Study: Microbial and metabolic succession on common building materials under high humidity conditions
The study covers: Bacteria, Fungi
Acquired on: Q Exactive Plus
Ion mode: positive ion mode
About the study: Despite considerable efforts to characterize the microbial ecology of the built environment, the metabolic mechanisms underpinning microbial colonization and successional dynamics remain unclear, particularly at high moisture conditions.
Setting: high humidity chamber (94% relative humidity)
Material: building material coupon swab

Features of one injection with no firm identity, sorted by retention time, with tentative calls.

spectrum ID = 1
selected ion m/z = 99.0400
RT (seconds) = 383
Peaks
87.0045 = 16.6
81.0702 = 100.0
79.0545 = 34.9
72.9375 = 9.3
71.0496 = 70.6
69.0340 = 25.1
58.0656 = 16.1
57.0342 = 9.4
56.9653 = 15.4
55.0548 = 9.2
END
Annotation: Unassigned.

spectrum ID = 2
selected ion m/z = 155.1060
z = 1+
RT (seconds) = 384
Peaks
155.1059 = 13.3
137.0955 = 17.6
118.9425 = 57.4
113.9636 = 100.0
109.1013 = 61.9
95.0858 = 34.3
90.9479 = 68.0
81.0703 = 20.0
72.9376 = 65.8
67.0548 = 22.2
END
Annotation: Ion C9H15O2+, likely [M+H]+ of C9H14O2; structure open. Some main peaks are unassigned, so the spectrum may be mixed.

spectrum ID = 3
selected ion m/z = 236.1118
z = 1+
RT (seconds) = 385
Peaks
217.1068 = 10.6
207.0315 = 11.1
179.1065 = 18.6
159.0648 = 100.0 (C7H11O4+ loss of C2H7NO2)
143.0698 = 62.8 (C7H11O3+ loss of C2H7NO3)
125.0596 = 33.2 (C7H9O2+)
113.9637 = 20.4
101.0600 = 10.3 (C5H9O2+)
95.0856 = 17.5 (C7H11+)
69.0703 = 26.1 (C5H9+)
END
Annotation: Ion C9H18NO6+, likely [M+NH4]+ of C9H14O6; structure open. Estimated probability 0.81.

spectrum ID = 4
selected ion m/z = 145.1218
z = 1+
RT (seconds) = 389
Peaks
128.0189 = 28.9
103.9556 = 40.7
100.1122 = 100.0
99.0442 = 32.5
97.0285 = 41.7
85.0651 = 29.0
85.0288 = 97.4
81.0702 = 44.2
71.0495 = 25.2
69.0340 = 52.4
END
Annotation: Ion C8H17O2+, likely [M+H]+ of C8H16O2; structure open. Some main peaks are unassigned, so the spectrum may be mixed.

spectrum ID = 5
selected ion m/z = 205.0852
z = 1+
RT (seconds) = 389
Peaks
163.9397 = 14.4
151.0752 = 3.1
150.0258 = 5.6
149.1326 = 2.9
149.0229 = 100.0 (C8H5O3+ loss of C4H8)
123.0802 = 7.3 (C8H11O+ loss of C4H2O2)
121.1012 = 3.4
113.9639 = 6.8
87.0444 = 16.8 (C4H7O2+)
57.0705 = 9.1 (C4H9+)
END
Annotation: [M+H-H2O]+ of C12H14O4; best candidate, uncertain: Monobutyl phthalate, CCCCOC(=O)c1ccccc1C(=O)O. Estimated probability 0.64.
Chance of each structure for C12H14O4 [M+H-H2O]+: Monobutyl phthalate, CCCCOC(=O)c1ccccc1C(=O)O (0.64); none of these (0.36)

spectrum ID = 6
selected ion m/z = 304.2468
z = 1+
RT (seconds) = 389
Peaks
247.0927 = 2.6
235.8700 = 2.5
207.8008 = 2.5
199.1694 = 3.5
198.1730 = 2.5
148.8228 = 2.7
138.0627 = 2.8
137.0598 = 11.8 (C8H9O2+)
111.1168 = 100.0 (C8H15+)
69.0704 = 80.5 (C5H9+)
END
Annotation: [M+NH4]+ of C16H30O4, probably 2,2,4-Trimethyl-1,3-pentadienol diisobutyrate, CC(C)C(=O)OCC(C)(C)C(OC(=O)C(C)C)C(C)C. Likely class: Carboxylic acids and derivatives. Estimated probability 0.74.
Chance of each structure for C16H30O4 [M+NH4]+: 2,2,4-Trimethyl-1,3-pentadienol diisobutyrate, CC(C)C(=O)OCC(C)(C)C(OC(=O)C(C)C)C(C)C (0.74); none of these (0.26)

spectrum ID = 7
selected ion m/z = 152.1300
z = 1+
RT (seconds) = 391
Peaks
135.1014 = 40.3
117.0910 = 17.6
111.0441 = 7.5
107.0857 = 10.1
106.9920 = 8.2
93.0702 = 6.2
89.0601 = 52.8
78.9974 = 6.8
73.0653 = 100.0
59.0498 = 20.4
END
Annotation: By mass alone: 107.0857 C8H11+, 93.0702 C7H9+.

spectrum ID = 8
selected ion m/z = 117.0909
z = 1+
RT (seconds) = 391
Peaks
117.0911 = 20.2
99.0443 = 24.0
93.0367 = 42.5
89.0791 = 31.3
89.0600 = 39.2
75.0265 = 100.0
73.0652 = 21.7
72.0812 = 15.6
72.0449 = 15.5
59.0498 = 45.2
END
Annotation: Ion C6H13O2+, likely [M+H]+ of C6H12O2; structure open. Some main peaks are unassigned, so the spectrum may be mixed.
